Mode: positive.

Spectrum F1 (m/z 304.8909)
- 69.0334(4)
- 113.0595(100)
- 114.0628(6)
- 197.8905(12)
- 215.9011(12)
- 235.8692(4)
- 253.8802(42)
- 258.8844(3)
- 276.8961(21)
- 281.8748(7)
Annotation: Likely inorganic or metal-containing ion. Confidence 0.80. Observed at 12.4 min.

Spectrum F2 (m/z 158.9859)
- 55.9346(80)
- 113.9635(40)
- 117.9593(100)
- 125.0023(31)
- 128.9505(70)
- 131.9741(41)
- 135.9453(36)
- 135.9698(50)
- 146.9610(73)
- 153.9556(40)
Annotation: Likely inorganic or metal-containing ion. Confidence 0.80. Observed at 12.4 min.

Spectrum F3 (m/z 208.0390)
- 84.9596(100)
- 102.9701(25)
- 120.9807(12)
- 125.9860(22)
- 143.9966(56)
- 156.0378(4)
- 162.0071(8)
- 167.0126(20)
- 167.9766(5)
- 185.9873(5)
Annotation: Probably not a sample metabolite as such: calcium adduct ion, CaC7H10N3O2+. Confidence 0.63. Observed at 12.3 min.

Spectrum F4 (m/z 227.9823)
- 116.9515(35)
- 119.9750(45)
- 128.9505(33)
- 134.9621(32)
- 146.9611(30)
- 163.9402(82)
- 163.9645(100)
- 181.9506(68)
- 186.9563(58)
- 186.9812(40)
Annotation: Likely inorganic or metal-containing ion. Confidence 0.80. Observed at 12.4 min.

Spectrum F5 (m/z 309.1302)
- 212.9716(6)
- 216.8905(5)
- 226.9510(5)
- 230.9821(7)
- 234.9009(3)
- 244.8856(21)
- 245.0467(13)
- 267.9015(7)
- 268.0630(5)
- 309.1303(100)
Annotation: Best ion formula, uncertain: C14H22NaO6+. This ion alone may not settle the call. Observed at 12.4 min.

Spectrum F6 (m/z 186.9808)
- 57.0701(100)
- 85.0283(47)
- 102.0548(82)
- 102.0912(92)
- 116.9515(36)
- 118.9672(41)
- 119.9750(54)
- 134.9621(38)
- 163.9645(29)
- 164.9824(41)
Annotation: Probably not a sample metabolite as such: calcium adduct ion, CaC7H3N2O2+. A better scan would help confirm this. Confidence 0.79. Observed at 12.3 min.

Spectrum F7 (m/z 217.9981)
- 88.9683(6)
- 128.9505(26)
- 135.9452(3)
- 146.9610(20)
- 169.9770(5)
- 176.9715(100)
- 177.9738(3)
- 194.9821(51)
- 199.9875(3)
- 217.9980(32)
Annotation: Likely inorganic or metal-containing ion. Confidence 0.80. Observed at 12.4 min.

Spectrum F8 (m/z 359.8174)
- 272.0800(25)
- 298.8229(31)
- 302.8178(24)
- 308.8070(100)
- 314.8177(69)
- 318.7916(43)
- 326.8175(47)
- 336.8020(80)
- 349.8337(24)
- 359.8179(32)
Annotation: Likely inorganic or metal-containing ion. Confidence 0.80. Observed at 12.4 min.

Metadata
Organism or sample type: Alternaria
Instrument: Q Exactive
Study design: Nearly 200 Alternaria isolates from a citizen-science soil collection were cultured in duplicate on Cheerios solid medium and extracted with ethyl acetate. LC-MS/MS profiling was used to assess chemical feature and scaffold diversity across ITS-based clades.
Material: fungal culture extract
Extract: ethyl acetate
Method: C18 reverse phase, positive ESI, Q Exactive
Time: 3 weeks
Study: Chemical and Genetic Fungal Diversity
Accession: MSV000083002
